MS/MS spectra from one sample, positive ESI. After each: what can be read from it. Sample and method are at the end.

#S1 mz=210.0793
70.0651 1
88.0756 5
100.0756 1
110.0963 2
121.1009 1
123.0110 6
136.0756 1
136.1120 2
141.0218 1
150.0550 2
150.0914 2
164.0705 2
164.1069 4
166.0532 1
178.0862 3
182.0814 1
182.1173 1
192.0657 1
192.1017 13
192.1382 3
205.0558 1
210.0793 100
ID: Tentative composition C7H16NO4S+. This spectrum alone may not be enough to confirm it. RT = 4.7 min

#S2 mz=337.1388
95.0490 3 C6H7O+
147.0802 3 C10H11O+
177.0911 3 C11H13O2+
187.0755 3 C12H11O2+
201.0910 4 C13H13O2+
203.1066 3 C13H15O2+
230.1173 3 C14H16NO2+
263.0916 4 C14H15O5+ (loss of C2H6N2O)
273.0751 3 C15H13O5+ (loss of CH8N2O)
273.1111 3
274.1071 3 C15H16NO4+ (loss of CH5NO2)
275.1386 7 C15H19N2O3+ (loss of CH2O3)
277.1185 8 C14H17N2O4+ (loss of C2H4O2)
291.1201 3
291.1341 9 C15H19N2O4+ (loss of CH2O2)
301.1195 6
305.1128 6 C15H17N2O5+ (loss of CH4O)
319.0926 7
319.1296 30 C16H19N2O5+ (loss of H2O)
319.1655 7
320.1129 4 C16H18NO6+ (loss of NH3)
337.1391 100 C16H21N2O6+ (precursor)
ID: The ion is C16H21N2O6+. A better scan would help confirm this. RT = 5.0 min

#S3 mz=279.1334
147.0804 2 C10H11O+
149.0228 8 C8H5O3+
162.0908 2 C10H12NO+
165.1132 2
173.0955 3 C12H13O+
190.0854 2 C11H12NO2+ (loss of C3H7NO2)
191.1063 3 C12H15O2+ (loss of C2H4N2O2)
205.1228 2 C13H17O2+ (loss of CH2N2O2)
233.0911 2 C12H13N2O3+ (loss of C2H6O)
233.1167 2
233.1275 10 C13H17N2O2+ (loss of CH2O2)
234.1120 2 C13H16NO3+ (loss of CH3NO)
235.1439 3 C13H19N2O2+ (loss of CO2)
243.1122 3 C14H15N2O2+ (loss of 2 H2O)
247.1065 6
261.0739 3
261.0864 8
261.1118 5
261.1231 36 C14H17N2O3+ (loss of H2O)
261.1591 6
262.1055 3
279.1327 100 C14H19N2O4+ (precursor)
ID: C14H19N2O4+; most likely C14H18N2O4 as [M+H]+. No structure assigned. RT = 5.0 min

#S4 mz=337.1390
120.0804 2 C8H10N+
124.0758 3 C7H10NO+
128.1232 2
143.0854 2 C11H11+
144.0816 2 C10H10N+
177.1020 4 C10H13N2O+
185.0967 3 C13H13O+
187.0751 2 C12H11O2+
199.0752 3 C13H11O2+
230.1174 2 C14H16NO2+
231.1131 2 C13H15N2O2+
247.0960 2 C14H15O4+ (loss of C2H6N2O2)
273.1222 2
275.1384 4 C15H19N2O3+ (loss of CH2O3)
277.1174 3 C14H17N2O4+ (loss of C2H4O2)
291.1332 9 C15H19N2O4+ (loss of CH2O2)
293.1478 2
301.0675 2
301.1180 8 C16H17N2O4+ (loss of 2 H2O)
319.0921 9
319.1284 25 C16H19N2O5+ (loss of H2O)
337.1390 100 C16H21N2O6+ (precursor)
ID: C16H21N2O6+; most likely C16H20N2O6 as [M+H]+. No structure assigned. RT = 4.6 min

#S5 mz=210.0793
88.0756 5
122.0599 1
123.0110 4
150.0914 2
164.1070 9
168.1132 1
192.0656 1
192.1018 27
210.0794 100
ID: Tentative composition C7H16NO4S+. This spectrum alone may not be enough to confirm it. RT = 4.6 min

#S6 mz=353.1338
110.0602 7 C6H8NO+
124.0758 8 C7H10NO+
149.0603 7 C9H9O2+
173.0966 6 C12H13O+
189.0911 8 C12H13O2+
201.0911 6 C13H13O2+
229.0854 6 C14H13O3+
243.1015 15 C15H15O3+
247.0605 6 C13H11O5+
271.0967 8
275.0907 6 C15H15O5+ (loss of CH6N2O2)
289.1186 8 C15H17N2O4+ (loss of CH2O2 + H2O)
290.1023 6 C15H16NO5+ (loss of CH5NO2)
291.1341 7 C15H19N2O4+ (loss of CH2O3)
307.1293 22 C15H19N2O5+ (loss of CH2O2)
308.1116 6
309.1454 6
317.1148 7
335.1252 60
335.1599 9
336.1079 7 C16H18NO7+ (loss of NH3)
353.1351 100 C16H21N2O7+ (precursor)
ID: The ion is C16H21N2O7+. RT = 4.7 min

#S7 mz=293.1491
109.0647 2 C7H9O+
131.0859 2 C10H11+
136.0755 2 C8H10NO+
159.0805 2 C11H11O+
173.0963 2 C12H13O+
175.0755 2 C11H11O2+
201.0910 4 C13H13O2+ (loss of C2H8N2O2)
205.0857 2 C12H13O3+ (loss of C3H8N2O)
205.0971 2 C11H13N2O2+ (loss of C4H8O2)
229.1228 3
230.0811 3 C13H12NO3+ (loss of C2H9NO)
230.1175 3 C14H16NO2+ (loss of CH5NO2)
231.1128 6 C13H15N2O2+ (loss of C2H6O2)
231.1492 6 C14H19N2O+ (loss of CH2O3)
233.0917 3 C12H13N2O3+ (loss of C3H8O)
247.0963 6 C14H15O4+ (loss of CH6N2)
247.1079 7 C13H15N2O3+ (loss of C2H6O)
247.1441 3 C14H19N2O2+ (loss of CH2O2)
257.1277 3 C15H17N2O2+ (loss of 2 H2O)
275.1032 11
275.1386 21 C15H19N2O3+ (loss of H2O)
293.1483 100 C15H21N2O4+ (precursor)
ID: C15H21N2O4+; most likely C15H20N2O4 as [M+H]+. No structure assigned. RT = 4.6 min.
Structure candidates for C15H20N2O4 [M+H]+, most likely first: Epiderstatin, CC1CC(C)C(O)=NC1=CC(=O)CC1CC(=O)N=C(O)C1, p=42%; CC1CC(C)C(O)=C(C(=N)CC2CC(=O)NC(=O)C2)C1=O, p=5%; something else, p=53%

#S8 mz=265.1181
110.0598 3 C6H8NO+
147.0806 2 C10H11O+
176.1068 3 C11H14NO+ (loss of C2H3NO3)
177.0903 2 C11H13O2+ (loss of C2H4N2O2)
177.1021 2 C10H13N2O+ (loss of C3H4O3)
191.0704 2 C11H11O3+ (loss of C2H6N2O)
192.1013 2 C11H14NO2+ (loss of C2H3NO2)
202.0859 2 C12H12NO2+ (loss of CH5NO2)
203.1176 6 C12H15N2O+ (loss of CH2O3)
205.0859 3 C12H13O3+ (loss of CH4N2O)
205.0967 3 C11H13N2O2+ (loss of C2H4O2)
205.1330 2
219.1121 3 C12H15N2O2+ (loss of CH2O2)
219.1491 3
220.0964 3 C12H14NO3+ (loss of CH3NO)
229.0972 3 C13H13N2O2+ (loss of 2 H2O)
247.0707 2
247.1071 28 C13H15N2O3+ (loss of H2O)
247.1437 21
248.0910 3 C13H14NO4+ (loss of NH3)
248.1274 6
265.1178 100 C13H17N2O4+ (precursor)
ID: Tentative composition C13H17N2O4+. May be an in-source fragment. RT = 4.7 min

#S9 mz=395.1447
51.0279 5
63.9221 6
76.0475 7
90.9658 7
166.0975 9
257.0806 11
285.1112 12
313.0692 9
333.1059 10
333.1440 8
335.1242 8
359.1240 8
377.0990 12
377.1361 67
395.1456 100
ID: Precursor loses 2 H2O to 359.1240, C2H4O2 to 335.1242. By mass alone: 166.0975 C8H12N3O+. RT = 4.6 min

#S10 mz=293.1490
56.0496 4 C3H6N+
84.0443 6 C4H6NO+
99.0437 2 C5H7O2+
104.0528 11
136.0754 4 C8H10NO+
147.0475 10
162.0907 2 C10H12NO+
164.0740 19
187.0750 2 C12H11O2+
201.0903 4 C13H13O2+ (loss of C2H8N2O2)
206.1173 14 C12H16NO2+ (loss of C3H5NO2)
215.1175 3 C13H15N2O+ (loss of C2H6O3)
219.1117 3 C12H15N2O2+ (loss of C3H6O2)
231.1120 3 C13H15N2O2+ (loss of C2H6O2)
247.0954 3 C14H15O4+ (loss of CH6N2)
247.1069 3 C13H15N2O3+ (loss of C2H6O)
247.1436 7 C14H19N2O2+ (loss of CH2O2)
249.1220 3
275.1024 12
275.1384 18 C15H19N2O3+ (loss of H2O)
276.0879 2
293.1485 100 C15H21N2O4+ (precursor)
ID: Tentative composition C15H21N2O4+. RT = 5.1 min.
Structure candidates for C15H20N2O4 [M+H]+, most likely first: Filaminast, COc1ccc(C(C)=NOC(N)=O)cc1OC1CCCC1, p=12%; something else, p=88%

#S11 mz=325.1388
119.0857 4 C9H11+
123.0805 5 C8H11O+
124.0757 4 C7H10NO+
140.0707 11 C7H10NO2+
163.0756 6 C10H11O2+
173.0961 4 C12H13O+
205.0865 5 C12H13O3+
215.0707 4 C13H11O3+
220.0971 4 C12H14NO3+
234.1123 5 C13H16NO3+ (loss of C2H5NO3)
235.1441 5 C13H19N2O2+ (loss of C2H2O4)
261.1111 4
261.1235 5 C14H17N2O3+ (loss of CH2O2 + H2O)
265.1183 9 C13H17N2O4+ (loss of C2H4O2)
279.0861 10 C14H15O6+ (loss of CH6N2)
279.1343 17 C14H19N2O4+ (loss of CH2O2)
280.1179 5 C14H18NO5+ (loss of CH3NO)
289.1193 6
290.1018 5 C15H16NO5+ (loss of H2O + NH3)
307.1285 40 C15H19N2O5+ (loss of H2O)
308.1126 10 C15H18NO6+ (loss of NH3)
325.1393 100 C15H21N2O6+ (precursor)
ID: C15H21N2O6+; most likely C15H20N2O6 as [M+H]+. No structure assigned. RT = 4.8 min

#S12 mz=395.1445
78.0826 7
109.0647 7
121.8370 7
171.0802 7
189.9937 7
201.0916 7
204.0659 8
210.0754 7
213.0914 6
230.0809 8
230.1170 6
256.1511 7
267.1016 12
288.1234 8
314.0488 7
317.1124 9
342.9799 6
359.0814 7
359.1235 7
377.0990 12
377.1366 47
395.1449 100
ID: Precursor loses 2 H2O to 359.1235. By mass alone: 109.0647 C7H9O+. RT = 4.9 min

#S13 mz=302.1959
72.0809 6 C4H10N+
82.0648 7 C5H8N+
84.0444 6 C4H6NO+
86.0963 35 C5H12N+
102.0913 100 C5H12NO+
123.0799 7 C8H11O+
123.1169 24 C9H15+
124.1122 7 C8H14N+
126.8882 6
132.1021 8 C6H14NO2+
140.0710 6 C7H10NO2+
173.0251 6
175.0365 5
175.1117 7 C12H15O+
261.1450 7
266.2985 6
284.1140 12
284.1280 7
284.1498 8
284.1865 8 C15H26NO4+ (loss of H2O)
292.0917 6
302.1956 81 C15H28NO5+ (precursor)
ID: C15H28NO5+; most likely C15H27NO5 as [M+H]+. No structure assigned. RT = 4.7 min

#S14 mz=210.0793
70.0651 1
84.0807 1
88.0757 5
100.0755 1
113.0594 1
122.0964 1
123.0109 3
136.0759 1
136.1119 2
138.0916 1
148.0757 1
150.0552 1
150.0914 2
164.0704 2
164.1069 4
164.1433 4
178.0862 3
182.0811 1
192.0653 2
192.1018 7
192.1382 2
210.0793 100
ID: Tentative composition C7H16NO4S+. This spectrum alone may not be enough to confirm it. RT = 4.8 min

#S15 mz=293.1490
138.0916 2 C8H12NO+
145.1006 2 C11H13+
175.0749 2 C11H11O2+
201.0909 2 C13H13O2+ (loss of C2H8N2O2)
203.1171 2 C12H15N2O+ (loss of C3H6O3)
205.0964 2 C11H13N2O2+ (loss of C4H8O2)
206.0810 2 C11H12NO3+ (loss of C4H9NO)
220.0963 2 C12H14NO3+ (loss of C3H7NO)
231.1487 2 C14H19N2O+ (loss of CH2O3)
232.0963 2 C13H14NO3+ (loss of C2H7NO)
233.0908 5
233.1279 1 C13H17N2O2+ (loss of C2H4O2)
247.0961 2 C14H15O4+ (loss of CH6N2)
247.1071 4 C13H15N2O3+ (loss of C2H6O)
247.1433 5 C14H19N2O2+ (loss of CH2O2)
248.0917 1 C13H14NO4+ (loss of C2H7N)
248.1278 2 C14H18NO3+ (loss of CH3NO)
257.1282 2 C15H17N2O2+ (loss of 2 H2O)
275.1024 14
275.1387 22 C15H19N2O3+ (loss of H2O)
276.0855 3
293.1485 100 C15H21N2O4+ (precursor)
ID: C15H21N2O4+; most likely C15H20N2O4 as [M+H]+. No structure assigned. RT = 4.8 min

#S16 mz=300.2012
70.0652 32 C4H8N+
89.0596 100 C4H9O2+
133.0859 54 C6H13O3+
155.1178 6
165.0910 6 C10H13O2+
168.1019 7 C9H14NO2+
182.0817 6
192.1023 6
194.0813 7
194.1183 6
219.1010 7
236.0915 11
240.0859 6
240.1232 6
254.1023 7
256.1378 6
264.0859 8
282.0972 21
282.1332 8
282.1694 6
283.1752 32 C12H27O7+ (loss of NH3)
294.2906 6
ID: Tentative composition C12H30NO7+. RT = 5.0 min.
Structure candidates for C12H26O7 [M+NH4]+, most likely first: Hexaethylene glycol, OCCOCCOCCOCCOCCOCCO, p=30%; something else, p=70%

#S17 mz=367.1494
83.0492 6 C5H7O+
159.0803 6 C11H11O+
161.0962 6 C11H13O+
187.1116 8 C13H15O+
215.1071 7 C14H15O2+
229.0858 6 C14H13O3+
231.1018 7 C14H15O3+
233.0805 6 C13H13O4+
261.1116 6 C15H17O4+
275.0913 17 C15H15O5+ (loss of C2H8N2O2)
303.0850 7
303.1338 16 C16H19N2O4+ (loss of CH2O2 + H2O)
304.1182 6 C16H18NO5+ (loss of CH5NO2)
305.1504 8 C16H21N2O4+ (loss of CH2O3)
321.1443 19 C16H21N2O5+ (loss of CH2O2)
332.1118 15 C17H18NO6+ (loss of H2O + NH3)
335.1229 6 C16H19N2O6+ (loss of CH4O)
349.1032 23
349.1411 46
349.1749 7
350.1234 9 C17H20NO7+ (loss of NH3)
367.1508 100 C17H23N2O7+ (precursor)
ID: C17H23N2O7+; most likely C17H22N2O7 as [M+H]+. No structure assigned. A better scan would help confirm this. RT = 5.0 min.
Structure candidates for C17H22N2O7 [M+H]+, most likely first: Tryptophan 2-C-mannoside, NC(Cc1c(C2OC(CO)C(O)C(O)C2O)[nH]c2ccccc12)C(=O)O, p=16%; COC(=O)C1=NNC(O)(C(=O)OC)C2C3OOC(C3=C3CCCCC3)C12, p=5%; something else, p=79%

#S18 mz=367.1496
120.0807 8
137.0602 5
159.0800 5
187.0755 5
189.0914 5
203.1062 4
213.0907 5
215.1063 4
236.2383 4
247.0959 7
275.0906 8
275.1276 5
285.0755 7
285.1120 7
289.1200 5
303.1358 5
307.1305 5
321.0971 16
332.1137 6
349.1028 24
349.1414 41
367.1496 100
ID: Tentative composition C17H23N2O7+. A better scan would help confirm this. RT = 4.8 min

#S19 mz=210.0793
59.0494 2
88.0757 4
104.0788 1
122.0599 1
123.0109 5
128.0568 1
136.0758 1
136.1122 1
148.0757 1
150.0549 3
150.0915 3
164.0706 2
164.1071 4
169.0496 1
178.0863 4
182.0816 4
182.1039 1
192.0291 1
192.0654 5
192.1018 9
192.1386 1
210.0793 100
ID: Tentative composition C7H16NO4S+. This spectrum alone may not be enough to confirm it. RT = 4.9 min

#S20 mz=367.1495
107.0858 4 C8H11+
109.0649 4 C7H9O+
120.0809 6 C8H10N+
167.0819 4 C8H11N2O2+
175.0754 5 C11H11O2+
178.0856 4 C10H12NO2+
189.0916 5 C12H13O2+
213.0908 5 C14H13O2+
217.0857 5 C13H13O3+
218.0811 5 C12H12NO3+
230.0816 4 C13H12NO3+
257.0807 5 C15H13O4+
260.1274 4 C15H18NO3+
261.1112 4 C15H17O4+
285.0749 5 C16H13O5+ (loss of CH10N2O2)
321.1091 12
321.1447 8 C16H21N2O5+ (loss of CH2O2)
331.1293 16 C17H19N2O5+ (loss of 2 H2O)
332.1121 5 C17H18NO6+ (loss of H2O + NH3)
349.1047 24
349.1407 38
367.1498 100 C17H23N2O7+ (precursor)
ID: C17H23N2O7+; most likely C17H22N2O7 as [M+H]+. No structure assigned. RT = 4.7 min

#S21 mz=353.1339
83.0491 6 C5H7O+
151.0753 6 C9H11O2+
164.0710 6 C9H10NO2+
167.0815 9 C8H11N2O2+
168.0657 5 C8H10NO3+
184.1083 6
187.0757 6 C12H11O2+
199.0755 5 C13H11O2+
201.0905 6 C13H13O2+
212.1034 5
243.1014 6 C15H15O3+
275.1030 6 C14H15N2O4+ (loss of C2H6O3)
289.0703 6 C15H13O6+ (loss of CH8N2O)
289.1193 7
291.1337 6 C15H19N2O4+ (loss of CH2O3)
307.1300 8
307.1772 7
317.1143 9
325.1872 34
335.1234 57 C16H19N2O6+ (loss of H2O)
336.1078 6 C16H18NO7+ (loss of NH3)
353.1345 100 C16H21N2O7+ (precursor)
ID: Tentative composition C16H21N2O7+. A better scan would help confirm this. RT = 4.6 min

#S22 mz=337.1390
69.0335 2 C4H5O+
110.0599 2 C6H8NO+
124.0755 2 C7H10NO+
161.1073 4 C10H13N2+
164.0706 2 C9H10NO2+
201.0910 5 C13H13O2+
203.0371 2
245.0813 2 C14H13O4+ (loss of C2H8N2O2)
247.1440 7 C14H19N2O2+ (loss of C2H2O4)
261.1233 4 C14H17N2O3+ (loss of C2H4O3)
273.1239 2 C15H17N2O3+ (loss of CH2O2 + H2O)
275.1392 5 C15H19N2O3+ (loss of CH2O3)
277.1190 2 C14H17N2O4+ (loss of C2H4O2)
291.0847 2
291.1344 8 C15H19N2O4+ (loss of CH2O2)
301.1176 4 C16H17N2O4+ (loss of 2 H2O)
302.1022 2 C16H16NO5+ (loss of H2O + NH3)
305.1133 10 C15H17N2O5+ (loss of CH4O)
319.0928 4
319.1297 20
320.1126 2 C16H18NO6+ (loss of NH3)
337.1393 100 C16H21N2O6+ (precursor)
ID: The ion is C16H21N2O6+. RT = 5.1 min

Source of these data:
Listed for the study as a whole: Synechococcus, environmental samples
Acquired on: Q Exactive
Preparation in this study: Positive mode LC-MS/MS on a Q Exactive; marine dissolved organic matter and algal extracts.
Method: positive mode MS/MS, Q Exactive
Title: DOM Interlab-LCMS 2021 - lab22
